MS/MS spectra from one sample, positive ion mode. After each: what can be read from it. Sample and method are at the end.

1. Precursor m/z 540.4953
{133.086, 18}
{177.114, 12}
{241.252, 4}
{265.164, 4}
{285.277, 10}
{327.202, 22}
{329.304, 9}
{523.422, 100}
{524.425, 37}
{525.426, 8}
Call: Best ion formula, uncertain: C33H66NO4+. Some main peaks are unassigned, so the spectrum may be mixed. RT = 7.3 min

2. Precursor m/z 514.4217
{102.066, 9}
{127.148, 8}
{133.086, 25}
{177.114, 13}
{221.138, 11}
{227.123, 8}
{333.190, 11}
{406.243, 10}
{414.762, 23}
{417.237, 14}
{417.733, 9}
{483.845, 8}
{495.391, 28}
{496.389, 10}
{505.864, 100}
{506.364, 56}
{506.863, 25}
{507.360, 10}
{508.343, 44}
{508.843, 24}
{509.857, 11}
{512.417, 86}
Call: Best ion formula, uncertain: C26H58NO8+. The selected precursor is its M+2 isotope peak. RT = 6.6 min

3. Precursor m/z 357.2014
{105.033, 35} (C7H5O+)
{119.048, 13} (C8H7O+)
{163.076, 100} (C10H11O2+)
{177.091, 32} (C11H13O2+)
{217.041, 5}
{219.980, 4}
{235.175, 4}
{271.142, 5}
{314.888, 5}
{319.225, 4}
{338.333, 12}
Call: C22H29O4+; most likely C22H28O4 as [M+H]+. No structure assigned. Confidence 0.73. RT = 6.4 min

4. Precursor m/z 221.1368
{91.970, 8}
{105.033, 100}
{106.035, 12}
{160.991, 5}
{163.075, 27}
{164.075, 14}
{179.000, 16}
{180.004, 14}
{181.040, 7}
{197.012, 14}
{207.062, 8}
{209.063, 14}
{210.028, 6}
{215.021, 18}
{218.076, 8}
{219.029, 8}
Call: Best ion formula, uncertain: C10H21O5+. May be an in-source fragment. Some main peaks are unassigned, so the spectrum may be mixed. RT = 6.1 min

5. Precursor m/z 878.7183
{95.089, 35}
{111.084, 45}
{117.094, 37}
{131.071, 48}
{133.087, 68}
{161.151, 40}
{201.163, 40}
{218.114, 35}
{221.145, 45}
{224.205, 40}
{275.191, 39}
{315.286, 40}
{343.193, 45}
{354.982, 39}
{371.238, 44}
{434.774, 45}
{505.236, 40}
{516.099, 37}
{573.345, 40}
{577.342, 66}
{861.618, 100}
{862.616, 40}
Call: Best ion formula, uncertain: C56H96NO6+. This scan alone may not settle the call. RT = 6.5 min

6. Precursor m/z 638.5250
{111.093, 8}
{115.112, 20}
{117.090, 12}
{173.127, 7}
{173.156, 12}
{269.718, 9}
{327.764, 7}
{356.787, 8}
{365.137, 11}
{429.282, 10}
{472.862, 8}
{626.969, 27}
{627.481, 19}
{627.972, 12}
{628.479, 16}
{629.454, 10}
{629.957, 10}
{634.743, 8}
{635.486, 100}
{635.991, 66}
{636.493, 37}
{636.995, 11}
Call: Best ion formula, uncertain: C34H72NO9+. This scan alone may not settle the call. Some main peaks are unassigned, so the spectrum may be mixed. RT = 9.1 min

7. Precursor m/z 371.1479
{105.003, 4}
{105.034, 73} (C7H5O+)
{106.035, 9}
{110.097, 4}
{118.986, 4}
{163.076, 100} (C10H11O2+)
{164.077, 6}
{176.013, 4}
{212.985, 4}
{252.998, 4}
{293.035, 4}
{295.049, 9}
{309.095, 14}
{310.097, 4}
{312.054, 4}
{341.040, 6}
{342.162, 5}
{353.266, 14}
{368.147, 8}
{369.077, 4}
{369.123, 8}
{369.214, 4}
Call: Best ion formula, uncertain: C21H23O6+. This scan alone may not settle the call. Confidence 0.79. RT = 6.1 min

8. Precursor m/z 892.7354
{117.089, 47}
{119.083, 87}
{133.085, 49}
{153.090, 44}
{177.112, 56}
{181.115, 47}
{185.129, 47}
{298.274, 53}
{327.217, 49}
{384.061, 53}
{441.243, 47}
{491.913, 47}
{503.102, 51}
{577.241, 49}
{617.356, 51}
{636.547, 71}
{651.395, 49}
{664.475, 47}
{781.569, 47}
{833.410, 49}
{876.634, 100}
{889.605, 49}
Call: Best ion formula, uncertain: C57H98NO6+. RT = 7.2 min

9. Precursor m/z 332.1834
{105.034, 57} (C7H5O+)
{129.984, 5}
{131.064, 5}
{149.059, 100} (C9H9O2+)
{150.062, 20}
{289.149, 6}
Call: Best ion formula, uncertain: C19H26NO4+. This scan alone may not settle the call. Confidence 0.68. RT = 9.6 min

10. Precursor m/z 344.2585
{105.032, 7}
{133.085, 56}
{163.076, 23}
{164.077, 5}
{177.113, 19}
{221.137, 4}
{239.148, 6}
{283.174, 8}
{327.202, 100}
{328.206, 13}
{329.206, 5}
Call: Best ion formula, uncertain: C22H34NO2+. This scan alone may not settle the call. Some main peaks are unassigned, so the spectrum may be mixed. RT = 2.3 min

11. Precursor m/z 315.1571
{95.060, 6}
{105.035, 38} (C7H5O+)
{106.035, 9}
{107.085, 6} (C8H11+)
{136.076, 5}
{144.083, 5}
{149.060, 100} (C9H9O2+)
{150.062, 14}
{151.043, 6}
{155.039, 5}
{155.074, 7}
{157.085, 6} (C8H13O3+)
{203.141, 8} (C14H19O+)
{206.045, 7}
{209.087, 5}
{223.206, 5}
{241.017, 5}
{246.227, 6}
{257.082, 5} (C15H13O4+ (C4H10 lost))
{264.990, 5}
{297.081, 5}
Call: Best ion formula, uncertain: C19H23O4+. This scan alone may not settle the call. Confidence 0.58. RT = 1.4 min.
Ranked candidates for C19H22O4 [M+H]+: 2-(4-butoxyphenoxy)ethyl benzoate, CCCCOc1ccc(OCCOC(=O)c2ccccc2)cc1 8%; 2-[1-(4-ethylphenoxy)ethoxy]ethyl benzoate, CCc1ccc(OC(C)OCCOC(=O)c2ccccc2)cc1 3%; 2-[2-(1-phenylethoxy)ethoxy]ethyl benzoate, CC(OCCOCCOC(=O)c1ccccc1)c1ccccc1 3%; not listed 86%

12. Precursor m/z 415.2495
{103.055, 7} (C8H7+)
{105.027, 4}
{107.087, 11}
{117.068, 7} (C9H9+)
{119.086, 100} (C9H11+)
{120.089, 16}
{125.058, 4}
{129.052, 7}
{135.078, 22}
{173.091, 8}
{197.124, 7}
{289.193, 4} (C22H25+)
{383.234, 4}
{397.218, 4}
{399.238, 6}
{413.273, 5}
Call: Best ion formula, uncertain: C26H31N4O+. Confidence 0.60. RT = 5.2 min

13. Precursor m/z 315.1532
{105.034, 16} (C7H5O+)
{106.037, 4}
{149.060, 100} (C9H9O2+)
{150.064, 13}
{248.904, 5}
Call: Best ion formula, uncertain: C17H24NaO4+. Confidence 0.54. RT = 1.5 min.
Ranked candidates for C17H24O4 [M+Na]+: 2-octanoyloxyethyl benzoate, CCCCCCCC(=O)OCCOC(=O)c1ccccc1 19%; 2-(2-ethylhexanoyloxy)ethyl benzoate, CCCCC(CC)C(=O)OCCOC(=O)c1ccccc1 5%; not listed 76%

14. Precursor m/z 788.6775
{109.102, 23} (C8H13+)
{115.111, 43} (C7H15O+)
{117.089, 18} (C6H13O2+)
{170.119, 20}
{173.154, 73} (C10H21O2+)
{175.158, 19}
{189.111, 17} (C9H17O4+)
{205.144, 18} (C10H21O4+)
{229.147, 20}
{231.197, 100}
{232.200, 17}
{233.198, 19}
{289.233, 49} (C16H33O4+)
{309.279, 21} (C20H37O2+)
{349.267, 19}
{349.977, 19}
{365.134, 27}
{462.110, 21}
{558.410, 18}
{771.598, 24}
{772.585, 26}
{785.508, 23}
Call: Best ion formula, uncertain: C49H90NO6+. Confidence 0.60. RT = 7.4 min

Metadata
Sample origin: Homo sapiens
MS platform: maXis
Preparation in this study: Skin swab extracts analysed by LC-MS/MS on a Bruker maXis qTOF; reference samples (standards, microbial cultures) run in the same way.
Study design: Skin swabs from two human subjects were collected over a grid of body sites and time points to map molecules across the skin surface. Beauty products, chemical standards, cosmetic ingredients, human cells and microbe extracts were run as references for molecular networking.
Material: skin swab
Project: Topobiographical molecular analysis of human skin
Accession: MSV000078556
